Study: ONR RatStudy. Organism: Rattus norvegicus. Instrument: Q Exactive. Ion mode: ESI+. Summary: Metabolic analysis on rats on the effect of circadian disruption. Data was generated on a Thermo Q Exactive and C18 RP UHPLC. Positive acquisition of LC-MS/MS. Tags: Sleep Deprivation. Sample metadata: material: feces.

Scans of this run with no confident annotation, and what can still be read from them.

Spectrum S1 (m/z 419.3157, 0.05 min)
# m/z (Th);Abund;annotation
57.0704;438;C4H9+
71.0858;1000;C5H11+
85.1013;627;C6H13+
90.9767;49;
149.0233;948;C8H5O3+
167.0341;49;C8H7O4+
353.7477;39;
ID: Likely formula C26H42O4 ([M+H]+, ion C26H43O4+). Likely class: Benzene and substituted derivatives. Confidence 0.98.
Candidates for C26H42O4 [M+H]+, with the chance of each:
- Diisononyl phthalate, CC(C)CCCCCCOC(=O)c1ccccc1C(=O)OCCCCCCC(C)C (0.30)
- Bis(3,5,5-trimethylhexyl) phthalate, CC(CCOC(=O)c1ccccc1C(=O)OCCC(C)CC(C)(C)C)CC(C)(C)C (0.05)
- bis(2,4-dimethylheptyl) benzene-1,2-dicarboxylate, CCCC(C)CC(C)COC(=O)c1ccccc1C(=O)OCC(C)CC(C)CCC (0.03)
- none of these (0.62)

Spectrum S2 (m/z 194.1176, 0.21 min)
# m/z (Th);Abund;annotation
58.0656;141;C3H8N+
81.0700;22;C6H9+
89.0598;68;
95.0855;28;C7H11+ (C4H5NO2 lost)
107.9599;136;
108.9611;23;
109.9588;131;
121.1012;33;
130.0164;23;
135.0440;413;C8H7O2+ (C3H9N lost)
136.0476;39;
151.9498;39;
153.9485;47;
169.9602;24;
170.9733;30;
171.9591;34;
177.1639;86;
194.1176;1000;C11H16NO2+ precursor
ID: Likely formula C11H15NO2 ([M+H]+, ion C11H16NO2+). Confidence 0.89.

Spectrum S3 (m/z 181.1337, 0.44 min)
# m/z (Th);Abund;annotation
59.0496;138;C3H7O+
84.0809;17;C5H10N+ (C5H7NO lost)
86.0966;18;C5H12N+ (C5H5NO lost)
118.9620;19;
119.0492;39;
123.0441;72;
123.0916;418;C7H11N2+ (C3H6O lost)
124.0952;31;
136.0757;210;C8H10NO+ (C2H7N lost)
136.9725;20;
137.1073;38;C8H13N2+ (C2H4O lost)
138.0661;20;
147.0440;37;
150.0551;158;
154.0723;36;
165.0040;12;
165.0546;97;
181.1336;1000;C10H17N2O+ precursor
ID: Best ion formula, uncertain: C10H17N2O+. This scan alone may not settle the call. Confidence 0.75.

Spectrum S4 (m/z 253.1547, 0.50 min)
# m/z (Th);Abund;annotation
55.0548;79;C4H7+
70.0655;64;C4H8N+
84.0809;72;C5H10N+
86.0966;80;C5H12N+
88.1122;389;C5H14N+
101.0598;158;C5H9O2+
109.0761;55;C6H9N2+
120.0808;133;C8H10N+
136.0758;134;C8H10NO+
147.0473;51;
153.1023;188;C8H13N2O+
165.0552;90;C9H9O3+ (C4H12N2 lost)
182.0813;157;C9H12NO3+ (C4H9N lost)
209.1285;87;C11H17N2O2+ (C2H4O lost)
218.1175;66;C13H16NO2+ (H2O + NH3 lost)
235.1061;65;
236.1283;135;C13H18NO3+ (NH3 lost)
253.1546;1000;C13H21N2O3+ precursor
ID: [M+H]+ of C13H20N2O3; best candidate, uncertain: NCCCCNC(Cc1ccc(O)cc1)C(=O)O. Confidence 0.56.
Candidates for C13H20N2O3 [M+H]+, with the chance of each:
- NCCCCNC(Cc1ccc(O)cc1)C(=O)O (0.56)
- none of these (0.44)

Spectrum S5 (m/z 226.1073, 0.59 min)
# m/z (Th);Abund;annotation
55.0548;137;C4H7+
56.0581;16;
59.0496;26;C3H7O+
70.0654;37;C4H8N+
83.0493;62;C5H7O+
84.0809;30;C5H10N+
86.0966;20;
101.0598;211;C5H9O2+
102.0631;31;
103.0638;20;
123.0916;35;
124.0950;27;
126.0550;513;C6H8NO2+
127.0587;29;
128.0706;26;C6H10NO2+ (C5H6O2 lost)
208.1080;23;
209.0926;45;
226.1074;1000;C11H16NO4+ precursor
ID: Likely formula C11H15NO4 ([M+H]+, ion C11H16NO4+). Confidence 0.87.
Candidates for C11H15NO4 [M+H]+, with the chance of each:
- 5-(3-hydroxy-2-methyl-4-oxo-1-pyridinyl)pentanoic acid, Cc1c(O)c(=O)ccn1CCCCC(=O)O (0.09)
- Cc1cc(O)cc(=O)n1CCCCC(=O)O (in silico) (0.05)
- none of these (0.86)

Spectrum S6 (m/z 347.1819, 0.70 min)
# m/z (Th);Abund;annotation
60.0449;189;C2H6NO+
70.0655;123;C4H8N+
72.0811;760;C4H10N+
84.0810;146;C5H10N+
86.0966;1000;C5H12N+
105.0654;169;C3H9N2O2+
116.0707;233;C5H10NO2+
150.0915;252;C9H12NO+
168.1020;104;C9H14NO2+
185.1650;830;C10H21N2O+
186.1127;807;C9H16NO3+
186.1682;116;
204.1233;129;C9H18NO4+
213.1599;317;C11H21N2O2+
216.0982;224;
293.1492;517;C15H21N2O4+ (3 H2O lost)
311.1598;311;C15H23N2O5+ (2 H2O lost)
329.1711;219;C15H25N2O6+ (H2O lost)
ID: Best ion formula, uncertain: C15H27N2O7+. This scan alone may not settle the call. Confidence 0.72.

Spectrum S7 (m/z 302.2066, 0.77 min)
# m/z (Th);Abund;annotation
70.0655;46;C4H8N+
72.0811;518;C4H10N+
84.0809;58;C5H10N+
86.0966;1000;C5H12N+
87.0998;63;
102.0914;156;C5H12NO+
116.0707;58;C5H10NO2+
123.1168;48;C9H15+
129.1022;45;C6H13N2O+
171.0329;186;
185.1649;768;C10H21N2O+
186.1684;93;
189.0434;372;
203.1392;102;C9H19N2O3+ (C5H9NO lost)
207.0542;104;
213.1599;245;C11H21N2O2+ (C3H7NO2 lost)
267.0897;60;
285.1008;97;
ID: [M+H]+ of C14H27N3O4; a weak lead is Ile-Val-Ala, CCC(C)C(N)C(=O)NC(C(=O)NC(C)C(=O)O)C(C)C or something close to it. Confidence 0.50.
Candidates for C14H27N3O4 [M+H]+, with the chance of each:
- Ile-Val-Ala, CCC(C)C(N)C(=O)NC(C(=O)NC(C)C(=O)O)C(C)C (0.23)
- Val-Ile-Ala, CCC(C)C(NC(=O)C(N)C(C)C)C(=O)NC(C)C(=O)O (0.04)
- Leu-Val-Ala, CC(C)CC(N)C(=O)NC(C(=O)NC(C)C(=O)O)C(C)C (0.03)
- none of these (0.70)

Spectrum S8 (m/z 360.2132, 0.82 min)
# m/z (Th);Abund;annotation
70.0655;107;C4H8N+
72.0811;479;C4H10N+
84.0810;96;C5H10N+
86.0966;1000;C5H12N+
87.0998;45;
116.0705;62;C5H10NO2+
122.0714;57;C6H8N3+
129.1022;134;C6H13N2O+
133.0607;82;C4H9N2O3+
148.0604;168;C5H10NO4+
185.1649;617;C10H21N2O+
186.1685;71;
199.1806;143;C11H23N2O+
213.1600;281;C11H21N2O2+
214.1640;45;
227.1757;52;C12H23N2O2+
260.1125;45;C11H18NO6+
261.1445;52;C11H21N2O5+ (C5H9NO lost)
ID: [M+H]+ of C16H29N3O6; a weak lead is Leu-Val-Glu, CC(C)CC(N)C(=O)NC(C(=O)NC(CCC(=O)O)C(=O)O)C(C)C or something close to it. Likely class: Polypeptides. Confidence 0.50.
Candidates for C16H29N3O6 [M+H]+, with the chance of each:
- Leu-Val-Glu, CC(C)CC(N)C(=O)NC(C(=O)NC(CCC(=O)O)C(=O)O)C(C)C (0.08)
- Val-Leu-Glu, CC(C)CC(NC(=O)C(N)C(C)C)C(=O)NC(CCC(=O)O)C(=O)O (0.06)
- none of these (0.86)

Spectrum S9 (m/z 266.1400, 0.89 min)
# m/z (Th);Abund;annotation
62.0605;214;C2H8NO+
70.0654;228;C4H8N+
72.0811;292;C4H10N+
84.0809;261;C5H10N+
86.0966;424;C5H12N+
101.0598;172;C5H9O2+
105.0699;248;C8H9+
120.0444;142;C7H6NO+
120.0808;1000;C8H10N+
122.0713;361;C8H10O+•
123.0916;131;
129.1022;294;
136.0757;942;C8H10NO+
167.1185;135;
178.0864;172;C10H12NO2+ (C4H8O2 lost)
203.0226;353;
221.0333;149;
249.1240;133;
ID: Best ion formula, uncertain: C14H20NO4+. This spectrum alone may not be enough to confirm it. Confidence 0.68.

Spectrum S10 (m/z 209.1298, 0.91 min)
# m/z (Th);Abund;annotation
84.0809;50;C5H10N+
86.0965;41;C5H12N+
95.0857;37;C7H11+
109.0760;118;C6H9N2+
122.0600;234;C7H8NO+ (C4H9NO lost)
124.0757;39;C7H10NO+ (C4H7NO lost)
126.1025;43;
149.0596;47;C9H9O2+ (C2H8N2 lost)
149.1074;64;C9H13N2+ (C2H4O2 lost)
164.0707;912;C9H10NO2+ (C2H7N lost)
164.1071;340;C10H14NO+ (CH3NO lost)
165.1112;38;
181.1337;73;C10H17N2O+ (CO lost)
191.1179;538;C11H15N2O+ (H2O lost)
192.0655;150;
192.1020;646;C11H14NO2+ (NH3 lost)
193.1053;84;
209.1286;1000;C11H17N2O2+ precursor
ID: Best ion formula, uncertain: C11H17N2O2+. This scan alone may not settle the call. Confidence 0.80.

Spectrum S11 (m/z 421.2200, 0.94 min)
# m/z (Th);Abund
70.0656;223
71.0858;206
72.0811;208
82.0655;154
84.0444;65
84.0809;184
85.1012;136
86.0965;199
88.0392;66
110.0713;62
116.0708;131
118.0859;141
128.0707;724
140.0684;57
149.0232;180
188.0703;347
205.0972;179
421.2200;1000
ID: Low-mass fragments fit 118.0859 C5H12NO2+, 116.0708 C5H10NO2+, 88.0392 C3H6NO2+, 86.0965 C5H12N+, 85.1012 C6H13+, 84.0809 C5H10N+, 84.0444 C4H6NO+, 82.0655 C5H8N+, 72.0811 C4H10N+, 71.0858 C5H11+, 70.0656 C4H8N+.

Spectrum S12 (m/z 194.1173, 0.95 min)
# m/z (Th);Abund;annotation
58.0656;152;C3H8N+
70.0655;75;C4H8N+
84.0810;30;C5H10N+
86.0967;35;C5H12N+
89.0598;51;
107.0495;31;C7H7O+ (C4H9NO lost)
107.0856;40;C8H11+ (C3H5NO2 lost)
107.9599;109;
109.9588;118;
121.1012;32;
135.0440;441;C8H7O2+ (C3H9N lost)
135.0916;67;
136.0474;41;
136.0759;60;C8H10NO+ (C3H6O lost)
151.9497;31;
177.1639;87;
178.1226;38;
194.1176;1000;C11H16NO2+ precursor
ID: Likely formula C11H15NO2 ([M+H]+, ion C11H16NO2+). Confidence 0.86.

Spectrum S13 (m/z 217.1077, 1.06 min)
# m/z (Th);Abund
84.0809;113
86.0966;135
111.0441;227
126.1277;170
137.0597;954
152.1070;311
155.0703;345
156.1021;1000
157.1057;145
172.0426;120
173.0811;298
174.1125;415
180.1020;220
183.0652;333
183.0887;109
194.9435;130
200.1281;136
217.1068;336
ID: Low-mass fragments fit 86.0966 C5H12N+, 84.0809 C5H10N+.

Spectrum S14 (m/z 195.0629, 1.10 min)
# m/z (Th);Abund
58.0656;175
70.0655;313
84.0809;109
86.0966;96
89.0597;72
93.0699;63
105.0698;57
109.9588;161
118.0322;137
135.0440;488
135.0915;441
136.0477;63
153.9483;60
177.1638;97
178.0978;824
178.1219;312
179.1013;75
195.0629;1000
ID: Low-mass fragments fit 93.0699 C7H9+, 89.0597 C4H9O2+, 58.0656 C3H8N+.

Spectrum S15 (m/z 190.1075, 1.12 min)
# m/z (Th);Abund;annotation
71.0494;76;C4H7O+
105.9630;755;
109.0649;156;C7H9O+ (CH7NO3 lost)
121.9661;140;
127.0754;796;C7H11O2+ (CH5NO2 lost)
130.0498;203;
137.0597;351;C8H9O2+ (2 H2O + NH3 lost)
144.0840;148;
145.1014;82;
149.9528;215;
155.0703;289;C8H11O3+ (H2O + NH3 lost)
163.0277;201;
167.0491;145;
167.9637;185;
167.9775;100;
172.0547;101;
173.0810;1000;C8H13O4+ (NH3 lost)
174.0843;95;
ID: Ion formula C8H16NO4+; adduct and structure open. This scan alone may not settle the call. Confidence 0.98.

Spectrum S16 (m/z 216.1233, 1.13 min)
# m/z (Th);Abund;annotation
74.0603;54;C3H8NO+
86.0966;93;C5H12N+
101.0598;60;C5H9O2+
156.1021;1000;C8H14NO2+ (C2H4O2 lost)
157.1056;99;
174.1125;463;C8H16NO3+ (C2H2O lost)
175.1160;48;
216.1232;129;C10H18NO4+ precursor
ID: Likely formula C10H17NO4 ([M+H]+, ion C10H18NO4+). Confidence 0.83.

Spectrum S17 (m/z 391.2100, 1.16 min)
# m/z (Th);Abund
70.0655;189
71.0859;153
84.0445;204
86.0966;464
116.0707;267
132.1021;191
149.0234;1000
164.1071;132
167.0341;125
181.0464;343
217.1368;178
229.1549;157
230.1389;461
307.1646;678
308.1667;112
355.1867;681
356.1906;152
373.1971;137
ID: Low-mass fragments fit 116.0707 C5H10NO2+, 86.0966 C5H12N+, 84.0445 C4H6NO+, 71.0859 C5H11+, 70.0655 C4H8N+.

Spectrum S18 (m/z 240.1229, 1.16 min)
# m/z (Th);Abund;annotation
55.0548;122;C4H7+
59.0496;24;C3H7O+
71.0495;27;C4H7O+
83.0493;53;C5H7O+
101.0598;202;C5H9O2+
125.0470;23;
140.0707;519;C7H10NO2+
141.0744;42;
147.0805;65;C10H11O+ (C2H7NO3 lost)
163.0758;22;C10H11O2+ (C2H7NO2 lost)
175.0755;76;C11H11O2+ (CH7NO2 lost)
177.0910;30;C11H13O2+ (CH5NO2 lost)
193.0853;54;C11H13O3+ (CH5NO lost)
195.1012;59;C11H15O3+ (CH3NO lost)
195.1496;24;
203.0700;48;
223.0955;37;C12H15O4+ (NH3 lost)
240.1231;1000;C12H18NO4+ precursor
ID: Likely formula C12H17NO4 ([M+H]+, ion C12H18NO4+). Confidence 0.78.

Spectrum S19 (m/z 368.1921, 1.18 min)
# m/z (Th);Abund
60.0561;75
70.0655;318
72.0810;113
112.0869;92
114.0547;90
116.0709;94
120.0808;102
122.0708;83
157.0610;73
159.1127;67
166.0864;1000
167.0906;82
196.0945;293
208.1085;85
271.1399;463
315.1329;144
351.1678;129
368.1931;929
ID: Mass differences fit NH3 to 351.1678. Low-mass fragments fit 120.0808 C8H10N+, 116.0709 C5H10NO2+, 114.0547 C5H8NO2+, 72.0810 C4H10N+, 70.0655 C4H8N+.

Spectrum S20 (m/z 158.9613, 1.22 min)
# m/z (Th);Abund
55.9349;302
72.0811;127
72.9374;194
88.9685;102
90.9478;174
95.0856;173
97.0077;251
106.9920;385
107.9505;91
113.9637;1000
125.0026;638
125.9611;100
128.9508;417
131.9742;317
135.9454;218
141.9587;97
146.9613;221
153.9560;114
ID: Reads as inorganic or metal-containing ion. Confidence 0.80.

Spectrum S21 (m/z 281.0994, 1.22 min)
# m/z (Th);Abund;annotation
55.0548;86;C4H7+
70.0655;96;C4H8N+
72.0811;652;C4H10N+
84.0809;182;C5H10N+
86.0966;168;C5H12N+
101.0599;76;C5H9O2+
118.0864;129;C5H12NO2+
129.1022;100;C6H13N2O+
136.0756;105;C8H10NO+
160.0793;73;C7H14NOS+
165.0544;127;
175.0577;211;
181.0971;90;C9H13N2O2+
182.0802;108;
212.0589;120;
230.0703;170;
263.1388;79;
281.0986;1000;C10H21N2O3S2+ precursor
ID: Best ion formula, uncertain: C10H21N2O3S2+. This spectrum alone may not be enough to confirm it. Confidence 0.57.
Candidates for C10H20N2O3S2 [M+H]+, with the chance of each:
- H-met-met-oh, CSCCC(N)C(=O)NC(CCSC)C(=O)O (0.41)
- none of these (0.59)

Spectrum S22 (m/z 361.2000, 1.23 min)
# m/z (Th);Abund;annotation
74.0603;153;C3H8NO+
86.0965;192;C5H12N+
116.0707;177;C5H10NO2+
140.0706;164;C7H10NO2+
164.1070;406;C10H14NO+
166.1230;116;C10H16NO+
168.0657;120;C8H10NO3+
185.0918;109;C8H13N2O3+
200.1281;992;C10H18NO3+
203.1026;458;C8H15N2O4+
218.1387;144;C10H20NO4+
231.0975;420;C9H15N2O5+
307.1646;1000;C16H23N2O4+ (3 H2O lost)
308.1680;211;
325.1759;588;C16H25N2O5+ (2 H2O lost)
326.1792;127;
343.1870;156;C16H27N2O6+ (H2O lost)
361.1968;130;C16H29N2O7+ precursor
ID: Likely formula C16H28N2O7 ([M+H]+, ion C16H29N2O7+). Confidence 0.89.

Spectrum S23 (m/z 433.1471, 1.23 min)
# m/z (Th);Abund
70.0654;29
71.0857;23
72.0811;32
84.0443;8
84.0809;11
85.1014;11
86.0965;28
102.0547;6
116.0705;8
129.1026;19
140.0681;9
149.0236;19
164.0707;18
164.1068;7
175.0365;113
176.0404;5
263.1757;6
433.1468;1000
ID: Low-mass fragments fit 116.0705 C5H10NO2+, 102.0547 C4H8NO2+, 86.0965 C5H12N+, 85.1014 C6H13+, 84.0809 C5H10N+, 84.0443 C4H6NO+, 72.0811 C4H10N+, 71.0857 C5H11+, 70.0654 C4H8N+.

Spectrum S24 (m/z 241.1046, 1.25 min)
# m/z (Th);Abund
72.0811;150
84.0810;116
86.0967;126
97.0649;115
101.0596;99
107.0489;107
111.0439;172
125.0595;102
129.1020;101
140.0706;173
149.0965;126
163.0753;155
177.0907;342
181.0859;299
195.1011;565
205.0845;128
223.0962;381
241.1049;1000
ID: Mass differences fit 2 H2O to 205.0845. Low-mass fragments fit 86.0967 C5H12N+, 84.0810 C5H10N+, 72.0811 C4H10N+.

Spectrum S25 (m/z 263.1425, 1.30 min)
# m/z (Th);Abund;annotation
70.0655;354;C4H8N+
72.0811;44;C4H10N+
84.0810;78;C5H10N+
86.0966;1000;C5H12N+
87.0998;61;
104.0529;44;C4H10NS+
130.0864;79;C6H12NO2+
133.0319;32;
135.0916;245;C8H11N2+
147.0918;49;C9H11N2+
149.0962;32;
150.0584;174;C5H12NO2S+
169.1336;31;
240.0182;81;
246.0768;45;
246.1598;83;
258.0278;42;
263.1398;147;C11H23N2O3S+ precursor
ID: [M+H]+ of C11H22N2O3S; probably Leu-met, CSCCC(NC(=O)C(N)CC(C)C)C(=O)O or a near isomer. Likely class: Carboxylic acids and derivatives. Confidence 0.71.
Candidates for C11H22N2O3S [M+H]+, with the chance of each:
- Leu-met, CSCCC(NC(=O)C(N)CC(C)C)C(=O)O (0.27)
- H-Ile-Met-OH, CCC(C)C(N)C(=O)NC(CCSC)C(=O)O (0.06)
- none of these (0.67)
